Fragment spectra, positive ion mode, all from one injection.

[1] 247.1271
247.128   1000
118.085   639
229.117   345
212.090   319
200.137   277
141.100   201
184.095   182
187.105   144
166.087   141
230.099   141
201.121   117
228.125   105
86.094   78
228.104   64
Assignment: C10H19N2O5+; most likely C10H18N2O5 as [M+H]+. No structure assigned. tR 1.2 min.
Possible structures for C10H18N2O5 [M+H]+ (probability): gamma-glutamylvaline, CC(C)C(NC(=O)CCC(N)C(=O)O)C(=O)O, p=0.39; 2-amino-5-[[(1S)-1-carboxybutyl]amino]-5-oxopentanoic acid, CCCC(NC(=O)CCC(N)C(=O)O)C(=O)O, p=0.08; 2,4-diamino-2-[(2R)-butan-2-yl]-3-oxohexanedioic acid, CCC(C)C(N)(C(=O)O)C(=O)C(N)CC(=O)O, p=0.04; none of these, p=0.49

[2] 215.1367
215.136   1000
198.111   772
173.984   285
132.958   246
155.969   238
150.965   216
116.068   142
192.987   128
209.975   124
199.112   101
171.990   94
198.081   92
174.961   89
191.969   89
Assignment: Ion formula C10H19N2O3+; adduct and structure open. A better scan would help confirm this. tR 1.3 min.

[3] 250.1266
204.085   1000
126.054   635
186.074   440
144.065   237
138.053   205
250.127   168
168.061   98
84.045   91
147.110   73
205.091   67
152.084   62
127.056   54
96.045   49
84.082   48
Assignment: Tentatively CCOC1OC(CO)C(O)C(O)C1NC(C)=O (C10H19NO6, [M+H]+). Class: Organooxygen compounds. tR 1.5 min.
Possible structures for C10H19NO6 [M+H]+ (probability): CCOC1OC(CO)C(O)C(O)C1NC(C)=O, p=0.60; none of these, p=0.40

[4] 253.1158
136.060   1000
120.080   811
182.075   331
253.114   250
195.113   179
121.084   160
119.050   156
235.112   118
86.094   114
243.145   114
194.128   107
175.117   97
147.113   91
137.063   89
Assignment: C12H17N2O4+; most likely C12H16N2O4 as [M+H]+. No structure assigned. A better scan would help confirm this. tR 1.0 min.
Possible structures for C12H16N2O4 [M+H]+ (probability): CC(N)C(=O)NC(Cc1ccc(O)cc1)C(=O)O, p=0.09; H-Phe-Ser-OH, NC(Cc1ccccc1)C(=O)NC(CO)C(=O)O, p=0.04; none of these, p=0.87

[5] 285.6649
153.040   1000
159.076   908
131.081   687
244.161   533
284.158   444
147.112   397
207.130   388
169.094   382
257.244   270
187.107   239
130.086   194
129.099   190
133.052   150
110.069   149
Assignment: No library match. No confident formula. tR 1.5 min.

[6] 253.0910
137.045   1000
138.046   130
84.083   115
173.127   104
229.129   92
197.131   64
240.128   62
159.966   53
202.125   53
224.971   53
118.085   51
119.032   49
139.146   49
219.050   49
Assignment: Best ion formula, uncertain: C10H13N4O4+. tR 1.4 min.
Possible structures for C10H12N4O4 [M+H]+ (probability): Deoxyinosine, O=c1[nH]cnc2c1ncn2C1CC(O)C(CO)O1, p=0.10; O=c1[nH]cnc2c1ncn2C1OC(CO)CC1O, p=0.05; none of these, p=0.85

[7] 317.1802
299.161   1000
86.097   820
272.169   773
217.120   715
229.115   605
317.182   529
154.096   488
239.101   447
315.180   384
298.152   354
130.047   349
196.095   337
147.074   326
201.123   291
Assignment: Best ion formula, uncertain: C13H25N4O5+. A better scan would help confirm this. tR 1.3 min.

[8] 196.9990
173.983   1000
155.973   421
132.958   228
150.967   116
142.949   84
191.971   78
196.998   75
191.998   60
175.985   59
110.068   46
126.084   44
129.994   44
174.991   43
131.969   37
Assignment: Reads as inorganic or metal-containing ion. tR 1.0 min.

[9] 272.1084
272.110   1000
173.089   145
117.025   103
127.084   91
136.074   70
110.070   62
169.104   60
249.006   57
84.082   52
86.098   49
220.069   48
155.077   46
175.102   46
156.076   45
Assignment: Ion formula C10H19NNaO6+; adduct and structure open. This ion alone may not settle the call. tR 1.5 min.

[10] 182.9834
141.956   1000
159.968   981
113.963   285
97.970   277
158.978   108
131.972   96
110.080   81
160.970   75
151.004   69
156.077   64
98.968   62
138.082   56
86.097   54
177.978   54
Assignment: Reads as inorganic or metal-containing ion. tR 1.3 min.

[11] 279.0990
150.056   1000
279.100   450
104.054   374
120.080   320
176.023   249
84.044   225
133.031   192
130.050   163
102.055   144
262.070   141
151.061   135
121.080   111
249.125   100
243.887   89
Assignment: Tentatively gamma-Glutamylmethionine, CSCCC(NC(=O)CCC(N)C(=O)O)C(=O)O (C10H18N2O5S, [M+H]+). Class: Carboxylic acids and derivatives. tR 1.2 min.
Possible structures for C10H18N2O5S [M+H]+ (probability): gamma-Glutamylmethionine, CSCCC(NC(=O)CCC(N)C(=O)O)C(=O)O, p=0.62; Glu-Met, CSCCC(NC(=O)C(N)CCC(=O)O)C(=O)O, p=0.05; none of these, p=0.33

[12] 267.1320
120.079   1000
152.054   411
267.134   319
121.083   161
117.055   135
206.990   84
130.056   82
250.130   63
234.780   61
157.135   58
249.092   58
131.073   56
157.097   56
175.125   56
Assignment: Best ion formula, uncertain: C13H19N2O4+. tR 1.3 min.

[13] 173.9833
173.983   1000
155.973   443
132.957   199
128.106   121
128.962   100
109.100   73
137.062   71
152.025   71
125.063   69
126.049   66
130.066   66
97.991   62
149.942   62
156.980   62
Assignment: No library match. Ranked ion formulas (unconfirmed): C5H4NO4S+ 0.58. Top candidate: [M+H]+ of C5H3NO4S. Mass differences fit H2O to 155.973, CH3NO to 128.962. tR 1.5 min.

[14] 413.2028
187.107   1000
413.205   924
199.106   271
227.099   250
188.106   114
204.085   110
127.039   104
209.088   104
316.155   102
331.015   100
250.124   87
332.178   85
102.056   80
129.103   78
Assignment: C18H29N4O7+; most likely C18H28N4O7 as [M+H]+. No structure assigned. A better scan would help confirm this. tR 1.5 min.
Possible structures for C18H28N4O7 [M+H]+ (probability): CC(NC(=O)C1CCCN1C(=O)C(CCC(=O)O)NC(=O)C1CCCN1)C(=O)O (in silico), p=0.13; none of these, p=0.87

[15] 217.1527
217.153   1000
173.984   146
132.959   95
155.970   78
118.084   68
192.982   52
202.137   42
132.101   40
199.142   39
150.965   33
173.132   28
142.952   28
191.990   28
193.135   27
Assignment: Best ion formula, uncertain: C10H21N2O3+. A better scan would help confirm this. tR 1.1 min.

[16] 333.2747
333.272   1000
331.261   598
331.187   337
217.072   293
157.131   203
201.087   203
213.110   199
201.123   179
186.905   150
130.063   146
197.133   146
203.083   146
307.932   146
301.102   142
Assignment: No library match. No confident formula. tR 1.3 min.

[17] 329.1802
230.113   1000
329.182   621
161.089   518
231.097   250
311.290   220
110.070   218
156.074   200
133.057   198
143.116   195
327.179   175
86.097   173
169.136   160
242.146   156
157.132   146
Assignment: C14H25N4O5+; most likely C14H24N4O5 as [M+H]+. No structure assigned. A better scan would help confirm this. tR 1.5 min.
Possible structures for C14H24N4O5 [M+H]+ (probability): Asn-Val-Pro, CC(C)C(NC(=O)C(N)CC(N)=O)C(=O)N1CCCC1C(=O)O, p=0.10; Val-Asn-Pro, CC(C)C(N)C(=O)NC(CC(N)=O)C(=O)N1CCCC1C(=O)O, p=0.04; none of these, p=0.86

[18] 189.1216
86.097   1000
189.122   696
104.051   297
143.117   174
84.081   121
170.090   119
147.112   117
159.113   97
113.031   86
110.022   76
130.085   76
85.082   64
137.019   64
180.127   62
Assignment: C8H17N2O3+; most likely C8H16N2O3 as [M+H]+. No structure assigned. Class: Carboxylic acids and derivatives. tR 1.0 min.

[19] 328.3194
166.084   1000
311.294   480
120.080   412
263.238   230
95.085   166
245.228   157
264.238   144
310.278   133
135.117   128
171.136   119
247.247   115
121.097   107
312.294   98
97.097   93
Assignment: Best ion formula, uncertain: C20H42NO2+. A better scan would help confirm this. Some main peaks are unassigned, so the spectrum may be mixed. tR 1.2 min.

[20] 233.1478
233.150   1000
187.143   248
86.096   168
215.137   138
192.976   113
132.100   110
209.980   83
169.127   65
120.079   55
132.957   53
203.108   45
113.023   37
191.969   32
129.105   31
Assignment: C10H21N2O4+; most likely C10H20N2O4 as [M+H]+. No structure assigned. Class: Carboxylic acids and derivatives. tR 1.4 min.
Possible structures for C10H20N2O4 [M+H]+ (probability): 2-[(3-amino-2-hydroxybutanoyl)amino]-4-methylpentanoic acid, CC(C)CC(NC(=O)C(O)C(C)N)C(=O)O, p=0.07; Threonylleucine, CC(C)CC(NC(=O)C(N)C(C)O)C(=O)O, p=0.03; none of these, p=0.90

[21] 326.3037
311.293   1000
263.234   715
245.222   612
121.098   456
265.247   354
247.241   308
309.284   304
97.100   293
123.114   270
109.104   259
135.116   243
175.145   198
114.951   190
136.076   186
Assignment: Best ion formula, uncertain: C20H40NO2+. Some main peaks are unassigned, so the spectrum may be mixed. tR 1.2 min.

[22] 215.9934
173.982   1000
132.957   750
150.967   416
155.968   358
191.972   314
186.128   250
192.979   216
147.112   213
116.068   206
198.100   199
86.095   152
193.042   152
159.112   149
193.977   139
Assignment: Reads as inorganic or metal-containing ion. A better scan would help confirm this. tR 1.0 min.

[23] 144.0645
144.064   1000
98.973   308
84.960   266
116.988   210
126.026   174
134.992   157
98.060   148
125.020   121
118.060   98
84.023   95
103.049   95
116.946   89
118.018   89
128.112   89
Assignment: Best ion formula, uncertain: C6H10NO3+. A better scan would help confirm this. tR 1.0 min.

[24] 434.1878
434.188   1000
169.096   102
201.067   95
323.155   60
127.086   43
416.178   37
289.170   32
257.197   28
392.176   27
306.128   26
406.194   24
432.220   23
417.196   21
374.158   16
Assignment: Best ion formula, uncertain: C17H32N5O4S2+. A better scan would help confirm this. tR 1.5 min.

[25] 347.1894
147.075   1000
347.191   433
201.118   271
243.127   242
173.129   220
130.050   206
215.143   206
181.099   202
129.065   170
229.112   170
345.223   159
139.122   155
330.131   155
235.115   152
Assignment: Best ion formula, uncertain: C14H27N4O6+. A better scan would help confirm this. tR 1.1 min.

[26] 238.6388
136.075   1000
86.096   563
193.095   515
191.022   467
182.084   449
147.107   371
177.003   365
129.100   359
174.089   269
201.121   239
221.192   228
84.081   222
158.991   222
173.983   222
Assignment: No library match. No confident formula. tR 1.0 min.

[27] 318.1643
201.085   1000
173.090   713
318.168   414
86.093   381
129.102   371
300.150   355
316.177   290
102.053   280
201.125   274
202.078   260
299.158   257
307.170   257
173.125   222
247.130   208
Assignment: C13H24N3O6+; most likely C13H23N3O6 as [M+H]+. No structure assigned. A better scan would help confirm this. tR 1.5 min.

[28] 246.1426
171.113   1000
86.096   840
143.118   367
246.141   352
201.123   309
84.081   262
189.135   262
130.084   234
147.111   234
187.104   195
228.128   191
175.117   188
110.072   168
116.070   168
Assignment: Best ion formula, uncertain: C10H20N3O4+. A better scan would help confirm this. tR 1.5 min.

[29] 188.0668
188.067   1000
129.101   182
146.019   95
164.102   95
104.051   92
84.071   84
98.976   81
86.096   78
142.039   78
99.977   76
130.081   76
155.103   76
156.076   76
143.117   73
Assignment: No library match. No confident formula. Mass differences fit C3H6 to 146.019. tR 1.2 min.

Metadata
Source: Mus musculus
Acquired on: maXis
Preparation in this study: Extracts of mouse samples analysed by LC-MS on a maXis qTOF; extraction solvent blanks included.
Genotype: wild type
Model: MUP-uPA
Project: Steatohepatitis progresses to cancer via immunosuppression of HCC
